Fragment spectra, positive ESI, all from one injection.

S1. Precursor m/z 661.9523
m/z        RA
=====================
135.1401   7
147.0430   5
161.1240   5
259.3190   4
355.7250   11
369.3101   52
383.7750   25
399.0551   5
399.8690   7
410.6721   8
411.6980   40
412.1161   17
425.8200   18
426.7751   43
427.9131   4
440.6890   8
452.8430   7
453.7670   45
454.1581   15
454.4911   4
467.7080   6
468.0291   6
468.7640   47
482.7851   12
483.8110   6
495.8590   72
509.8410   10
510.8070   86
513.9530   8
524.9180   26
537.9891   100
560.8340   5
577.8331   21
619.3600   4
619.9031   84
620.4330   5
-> Likely inorganic or metal-containing ion. tR 42.8 min.

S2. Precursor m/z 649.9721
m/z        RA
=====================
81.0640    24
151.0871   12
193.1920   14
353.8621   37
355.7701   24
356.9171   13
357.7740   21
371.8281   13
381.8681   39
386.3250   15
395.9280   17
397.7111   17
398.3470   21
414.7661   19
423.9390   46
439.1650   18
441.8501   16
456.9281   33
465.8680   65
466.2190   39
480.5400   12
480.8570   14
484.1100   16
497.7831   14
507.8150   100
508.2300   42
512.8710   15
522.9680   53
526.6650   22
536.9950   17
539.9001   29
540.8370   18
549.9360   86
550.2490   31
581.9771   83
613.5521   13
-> Likely inorganic or metal-containing ion. tR 42.8 min.

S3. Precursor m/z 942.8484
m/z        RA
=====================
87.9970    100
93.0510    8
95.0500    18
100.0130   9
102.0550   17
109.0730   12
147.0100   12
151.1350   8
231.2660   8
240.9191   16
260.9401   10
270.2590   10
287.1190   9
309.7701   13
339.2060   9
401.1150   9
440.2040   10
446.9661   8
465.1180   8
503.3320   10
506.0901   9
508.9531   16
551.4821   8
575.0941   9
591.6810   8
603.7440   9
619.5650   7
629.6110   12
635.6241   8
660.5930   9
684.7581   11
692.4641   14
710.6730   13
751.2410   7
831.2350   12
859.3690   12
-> Ion formula C60H112NO6+; adduct and structure open. Much of the strong signal is not assigned to this ion. tR 42.8 min.

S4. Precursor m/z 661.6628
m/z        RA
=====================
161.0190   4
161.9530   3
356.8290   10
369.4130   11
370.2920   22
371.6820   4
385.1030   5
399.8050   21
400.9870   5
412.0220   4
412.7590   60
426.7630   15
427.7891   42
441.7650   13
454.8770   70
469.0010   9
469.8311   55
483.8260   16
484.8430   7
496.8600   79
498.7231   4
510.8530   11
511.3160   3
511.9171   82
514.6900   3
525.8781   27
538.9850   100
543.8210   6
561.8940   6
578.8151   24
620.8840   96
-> Likely inorganic or metal-containing ion. tR 42.8 min.

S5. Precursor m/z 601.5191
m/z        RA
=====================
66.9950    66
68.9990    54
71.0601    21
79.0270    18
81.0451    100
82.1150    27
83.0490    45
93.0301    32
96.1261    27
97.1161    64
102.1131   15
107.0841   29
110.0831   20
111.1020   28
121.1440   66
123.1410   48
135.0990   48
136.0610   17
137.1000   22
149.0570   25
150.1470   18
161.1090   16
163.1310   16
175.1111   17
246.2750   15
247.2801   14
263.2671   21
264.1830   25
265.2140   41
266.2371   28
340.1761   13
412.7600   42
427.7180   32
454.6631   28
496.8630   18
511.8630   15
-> Tentative composition C39H69O4+. A better scan would help confirm this. Much of the strong signal is not assigned to this ion. tR 42.8 min.

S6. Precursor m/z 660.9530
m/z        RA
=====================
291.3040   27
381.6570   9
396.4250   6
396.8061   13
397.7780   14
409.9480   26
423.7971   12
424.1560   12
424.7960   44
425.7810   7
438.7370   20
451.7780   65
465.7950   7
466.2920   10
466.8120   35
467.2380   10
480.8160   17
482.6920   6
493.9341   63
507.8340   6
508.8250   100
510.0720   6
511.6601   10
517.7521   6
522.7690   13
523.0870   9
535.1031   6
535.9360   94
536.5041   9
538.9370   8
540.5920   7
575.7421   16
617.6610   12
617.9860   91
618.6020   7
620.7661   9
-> Likely inorganic or metal-containing ion. tR 42.9 min.

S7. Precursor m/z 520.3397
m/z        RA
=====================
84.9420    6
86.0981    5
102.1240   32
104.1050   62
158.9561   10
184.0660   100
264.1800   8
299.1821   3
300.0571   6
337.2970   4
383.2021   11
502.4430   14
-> Ion formula C26H51NO7P+; adduct and structure open. tR 42.8 min.

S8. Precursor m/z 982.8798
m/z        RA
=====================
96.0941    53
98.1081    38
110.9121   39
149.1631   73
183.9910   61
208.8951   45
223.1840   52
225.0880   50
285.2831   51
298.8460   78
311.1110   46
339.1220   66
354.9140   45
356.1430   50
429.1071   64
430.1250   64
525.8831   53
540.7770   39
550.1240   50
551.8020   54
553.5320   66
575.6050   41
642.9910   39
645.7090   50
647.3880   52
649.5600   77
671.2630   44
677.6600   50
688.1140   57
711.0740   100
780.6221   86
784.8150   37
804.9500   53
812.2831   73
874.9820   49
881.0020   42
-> Tentative composition C63H116NO6+. Much of the strong signal is not assigned to this ion. tR 42.8 min.

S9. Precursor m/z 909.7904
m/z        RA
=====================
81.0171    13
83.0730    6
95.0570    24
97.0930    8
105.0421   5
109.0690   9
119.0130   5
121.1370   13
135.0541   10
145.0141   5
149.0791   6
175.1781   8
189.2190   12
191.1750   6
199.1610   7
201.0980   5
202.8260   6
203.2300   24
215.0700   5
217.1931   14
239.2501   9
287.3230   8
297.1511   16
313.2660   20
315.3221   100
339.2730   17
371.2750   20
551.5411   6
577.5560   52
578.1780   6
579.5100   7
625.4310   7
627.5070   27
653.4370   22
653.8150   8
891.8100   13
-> Tentative composition C59H105O6+. Much of the strong signal is not assigned to this ion. tR 42.8 min.

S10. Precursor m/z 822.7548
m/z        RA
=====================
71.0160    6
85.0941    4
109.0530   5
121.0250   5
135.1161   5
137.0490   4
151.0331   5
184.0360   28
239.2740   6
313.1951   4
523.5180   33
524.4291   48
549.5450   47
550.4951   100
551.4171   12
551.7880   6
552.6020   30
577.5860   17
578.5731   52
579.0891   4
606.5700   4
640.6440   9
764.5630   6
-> Tentative composition C51H100NO6+. Likely class: Glycerolipids. tR 42.9 min.
Annotated peaks: 135.1161 C10H15+ | 184.0360 C8H8O5+• | 524.4291 C31H58NO5+

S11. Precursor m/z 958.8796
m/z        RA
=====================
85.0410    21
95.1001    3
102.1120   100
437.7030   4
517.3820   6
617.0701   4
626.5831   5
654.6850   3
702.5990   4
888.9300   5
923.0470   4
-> Tentative composition C61H116NO6+. tR 42.8 min.

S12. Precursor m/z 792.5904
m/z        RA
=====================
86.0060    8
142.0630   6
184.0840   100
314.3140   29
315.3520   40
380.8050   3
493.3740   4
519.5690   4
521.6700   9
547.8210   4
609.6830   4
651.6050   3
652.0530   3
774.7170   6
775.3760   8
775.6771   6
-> Tentative composition C46H83NO7P+. Much of the strong signal is not assigned to this ion. tR 42.9 min.

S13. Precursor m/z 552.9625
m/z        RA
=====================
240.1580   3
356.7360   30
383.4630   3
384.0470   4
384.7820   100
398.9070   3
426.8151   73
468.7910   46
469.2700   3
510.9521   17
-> Likely inorganic or metal-containing ion. tR 42.9 min.

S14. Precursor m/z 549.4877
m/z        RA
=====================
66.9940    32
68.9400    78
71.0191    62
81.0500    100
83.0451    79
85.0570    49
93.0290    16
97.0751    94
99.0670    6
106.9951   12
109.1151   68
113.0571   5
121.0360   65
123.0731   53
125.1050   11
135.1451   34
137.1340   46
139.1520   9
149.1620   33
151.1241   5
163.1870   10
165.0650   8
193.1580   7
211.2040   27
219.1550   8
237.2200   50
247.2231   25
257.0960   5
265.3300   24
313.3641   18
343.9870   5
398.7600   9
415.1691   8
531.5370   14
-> Tentative composition C35H65O4+. tR 42.8 min.

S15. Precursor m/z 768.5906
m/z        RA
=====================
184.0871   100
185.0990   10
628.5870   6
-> A weak lead: PC 36:2, C44H84NO8P, [M+H-H2O]+. tR 42.8 min.
Annotated peaks: 184.0871 C13H12O+•

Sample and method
Organism or sample type: Homo sapiens
Instrument: Orbitrap Eclipse
Study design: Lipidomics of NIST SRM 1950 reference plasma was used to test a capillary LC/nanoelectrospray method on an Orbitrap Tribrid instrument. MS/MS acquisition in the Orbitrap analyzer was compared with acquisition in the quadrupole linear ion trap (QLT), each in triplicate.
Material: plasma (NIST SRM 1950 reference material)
Method: MS/MS in quadrupole linear ion trap
Dataset: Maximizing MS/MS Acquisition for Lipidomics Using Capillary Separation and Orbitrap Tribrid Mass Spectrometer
Keywords: lipidomics, nanoLC, tribrid instrument
